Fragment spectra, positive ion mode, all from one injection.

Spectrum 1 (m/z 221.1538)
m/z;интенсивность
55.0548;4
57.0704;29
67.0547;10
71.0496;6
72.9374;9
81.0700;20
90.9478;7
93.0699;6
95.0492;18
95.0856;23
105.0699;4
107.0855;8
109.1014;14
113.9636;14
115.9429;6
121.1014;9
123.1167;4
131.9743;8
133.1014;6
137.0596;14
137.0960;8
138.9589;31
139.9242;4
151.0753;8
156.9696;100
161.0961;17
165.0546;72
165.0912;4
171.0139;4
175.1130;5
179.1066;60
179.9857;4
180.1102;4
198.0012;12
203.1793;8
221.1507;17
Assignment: Ion formula C14H21O2+; adduct and structure open. RT = 153 s

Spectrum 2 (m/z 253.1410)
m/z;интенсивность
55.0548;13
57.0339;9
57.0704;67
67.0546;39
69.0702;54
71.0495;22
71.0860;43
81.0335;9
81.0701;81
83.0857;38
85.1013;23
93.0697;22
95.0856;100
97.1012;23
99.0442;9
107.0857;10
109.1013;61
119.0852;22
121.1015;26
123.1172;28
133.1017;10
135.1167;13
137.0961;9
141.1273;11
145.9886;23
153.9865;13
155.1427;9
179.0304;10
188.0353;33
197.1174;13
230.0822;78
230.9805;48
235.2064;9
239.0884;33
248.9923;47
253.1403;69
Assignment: Best ion formula, uncertain: C12H22NaO4+. Confidence 0.78. RT = 149 s.
Fragment ions: m/z 55.0548 C4H7+; m/z 57.0339 C3H5O+; m/z 57.0704 C4H9+; m/z 67.0546 C5H7+; m/z 69.0702 C5H9+; m/z 71.0495 C4H7O+; m/z 71.0860 C5H11+; m/z 81.0335 C5H5O+; m/z 81.0701 C6H9+; m/z 83.0857 C6H11+; m/z 85.1013 C6H13+; m/z 93.0697 C7H9+; m/z 95.0856 C7H11+; m/z 97.1012 C7H13+; m/z 99.0442 C5H7O2+; m/z 107.0857 C8H11+; m/z 109.1013 C8H13+; m/z 119.0852 C9H11+; m/z 121.1015 C9H13+; m/z 123.1172 C9H15+; m/z 133.1017 C10H13+; m/z 135.1167 C10H15+; m/z 137.0961 C9H13O+; m/z 141.1273 C9H17O+; m/z 155.1427 C10H19O+; m/z 197.1174 C11H17O3+; m/z 253.1403 C12H22NaO4+ precursor

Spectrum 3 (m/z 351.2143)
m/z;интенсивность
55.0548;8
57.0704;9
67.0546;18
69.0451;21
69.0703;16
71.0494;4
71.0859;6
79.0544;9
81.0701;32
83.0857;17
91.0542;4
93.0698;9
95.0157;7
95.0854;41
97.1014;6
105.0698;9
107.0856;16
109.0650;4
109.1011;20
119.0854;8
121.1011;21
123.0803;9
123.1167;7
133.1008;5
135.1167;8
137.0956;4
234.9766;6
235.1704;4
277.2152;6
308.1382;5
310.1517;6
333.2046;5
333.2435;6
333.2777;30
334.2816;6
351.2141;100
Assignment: Best ion formula, uncertain: C18H32NaO5+. Confidence 0.72. RT = 150 s.
Fragment ions: m/z 55.0548 C4H7+; m/z 57.0704 C4H9+; m/z 67.0546 C5H7+; m/z 69.0703 C5H9+; m/z 71.0859 C5H11+; m/z 79.0544 C6H7+; m/z 81.0701 C6H9+; m/z 83.0857 C6H11+; m/z 91.0542 C7H7+; m/z 93.0698 C7H9+; m/z 95.0854 C7H11+; m/z 97.1014 C7H13+; m/z 105.0698 C8H9+; m/z 107.0856 C8H11+; m/z 109.0650 C7H9O+; m/z 109.1011 C8H13+; m/z 119.0854 C9H11+; m/z 121.1011 C9H13+; m/z 123.0803 C8H11O+; m/z 123.1167 C9H15+; m/z 133.1008 C10H13+; m/z 135.1167 C10H15+; m/z 137.0956 C9H13O+; m/z 235.1704 C15H23O2+; m/z 333.2046 C18H30NaO4+; m/z 351.2141 C18H32NaO5+ precursor

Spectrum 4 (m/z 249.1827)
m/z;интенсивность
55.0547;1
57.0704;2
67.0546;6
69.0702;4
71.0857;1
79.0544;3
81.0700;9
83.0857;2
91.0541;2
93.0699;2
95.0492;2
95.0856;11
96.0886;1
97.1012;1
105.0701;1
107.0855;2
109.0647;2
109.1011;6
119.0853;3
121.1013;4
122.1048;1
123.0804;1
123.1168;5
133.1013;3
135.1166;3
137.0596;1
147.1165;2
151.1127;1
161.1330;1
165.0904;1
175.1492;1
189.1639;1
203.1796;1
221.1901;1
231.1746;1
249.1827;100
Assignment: C14H26NaO2+; most likely C14H26O2 as [M+Na]+. No structure assigned. Another ion of the same compound would help confirm this. Confidence 0.88. RT = 148 s.
Fragment ions: m/z 55.0547 C4H7+; m/z 57.0704 C4H9+; m/z 67.0546 C5H7+; m/z 69.0702 C5H9+; m/z 71.0857 C5H11+; m/z 79.0544 C6H7+; m/z 81.0700 C6H9+; m/z 83.0857 C6H11+; m/z 91.0541 C7H7+; m/z 93.0699 C7H9+; m/z 95.0492 C6H7O+; m/z 95.0856 C7H11+; m/z 97.1012 C7H13+; m/z 105.0701 C8H9+; m/z 107.0855 C8H11+; m/z 109.0647 C7H9O+; m/z 109.1011 C8H13+; m/z 119.0853 C9H11+; m/z 121.1013 C9H13+; m/z 123.0804 C8H11O+; m/z 123.1168 C9H15+; m/z 133.1013 C10H13+; m/z 135.1166 C10H15+; m/z 147.1165 C11H15+; m/z 151.1127 C10H15O+; m/z 161.1330 C12H17+; m/z 175.1492 C13H19+; m/z 189.1639 C14H21+; m/z 249.1827 C14H26NaO2+ precursor

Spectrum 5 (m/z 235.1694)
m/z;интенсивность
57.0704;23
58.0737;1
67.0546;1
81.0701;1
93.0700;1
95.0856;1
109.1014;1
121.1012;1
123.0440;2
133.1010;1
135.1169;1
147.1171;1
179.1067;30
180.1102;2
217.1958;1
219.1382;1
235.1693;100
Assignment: [M+H]+ of C15H22O2; a weak lead is 3,5-Ditert-butyl-4-hydroxybenzaldehyde, CC(C)(C)c1cc(C=O)cc(C(C)(C)C)c1O or something close to it. Confidence 0.58. RT = 153 s.
Fragment ions: m/z 57.0704 C4H9+; m/z 81.0701 C6H9+; m/z 95.0856 C7H11+; m/z 123.0440 C7H7O2+; m/z 179.1067 C11H15O2+; m/z 235.1693 C15H23O2+ precursor
Candidates for C15H22O2 [M+H]+, with the chance of each: 3,5-Ditert-butyl-4-hydroxybenzaldehyde, CC(C)(C)c1cc(C=O)cc(C(C)(C)C)c1O 0.44; 3,5-Di-tert-butylsalicylaldehyde, CC(C)(C)c1cc(C=O)c(O)c(C(C)(C)C)c1 0.06; none of these 0.50

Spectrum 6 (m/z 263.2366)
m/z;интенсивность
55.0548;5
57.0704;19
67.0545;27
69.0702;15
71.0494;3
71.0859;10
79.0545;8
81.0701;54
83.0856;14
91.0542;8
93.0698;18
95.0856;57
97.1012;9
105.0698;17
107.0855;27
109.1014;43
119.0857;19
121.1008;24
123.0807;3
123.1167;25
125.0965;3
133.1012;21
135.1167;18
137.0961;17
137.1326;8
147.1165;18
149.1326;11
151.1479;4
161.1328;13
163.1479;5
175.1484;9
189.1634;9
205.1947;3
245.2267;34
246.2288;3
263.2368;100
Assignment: Ion formula C18H31O+; adduct and structure open. Likely class: Fatty Acyls. Confidence 1.00. RT = 150 s.
Fragment ions: m/z 55.0548 C4H7+; m/z 57.0704 C4H9+; m/z 67.0545 C5H7+; m/z 69.0702 C5H9+; m/z 71.0494 C4H7O+; m/z 71.0859 C5H11+; m/z 79.0545 C6H7+; m/z 81.0701 C6H9+; m/z 83.0856 C6H11+; m/z 91.0542 C7H7+; m/z 93.0698 C7H9+; m/z 95.0856 C7H11+; m/z 97.1012 C7H13+; m/z 105.0698 C8H9+; m/z 107.0855 C8H11+; m/z 109.1014 C8H13+; m/z 119.0857 C9H11+; m/z 121.1008 C9H13+; m/z 123.0807 C8H11O+; m/z 123.1167 C9H15+; m/z 125.0965 C8H13O+; m/z 133.1012 C10H13+; m/z 135.1167 C10H15+; m/z 137.0961 C9H13O+; m/z 137.1326 C10H17+; m/z 147.1165 C11H15+; m/z 149.1326 C11H17+; m/z 151.1479 C11H19+; m/z 161.1328 C12H17+; m/z 163.1479 C12H19+; m/z 175.1484 C13H19+; m/z 189.1634 C14H21+; m/z 205.1947 C15H25+; m/z 245.2267 C18H29+; m/z 263.2368 C18H31O+ precursor

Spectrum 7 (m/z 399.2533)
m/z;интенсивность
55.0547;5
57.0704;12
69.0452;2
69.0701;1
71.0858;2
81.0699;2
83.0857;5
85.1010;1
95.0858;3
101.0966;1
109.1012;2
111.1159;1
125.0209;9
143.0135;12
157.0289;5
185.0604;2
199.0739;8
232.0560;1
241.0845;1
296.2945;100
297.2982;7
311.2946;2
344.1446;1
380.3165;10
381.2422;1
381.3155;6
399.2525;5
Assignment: Best ion formula, uncertain: C25H35O4+. A better scan would help confirm this. Much of the strong signal is not assigned to this ion. RT = 152 s

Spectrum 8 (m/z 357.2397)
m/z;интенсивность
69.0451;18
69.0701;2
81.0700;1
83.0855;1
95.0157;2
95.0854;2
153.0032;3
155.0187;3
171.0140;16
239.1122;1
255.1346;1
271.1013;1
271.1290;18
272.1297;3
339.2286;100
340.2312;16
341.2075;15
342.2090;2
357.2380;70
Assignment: Neutral losses: H2O to 339.2286. Tentative formulas, best first: C18H33N2O5+ (61% of fragment height). RT = 151 s

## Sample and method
Acquired on: Q Exactive
This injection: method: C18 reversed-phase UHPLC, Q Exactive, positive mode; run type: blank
Dataset: SEED - Rat Cecum
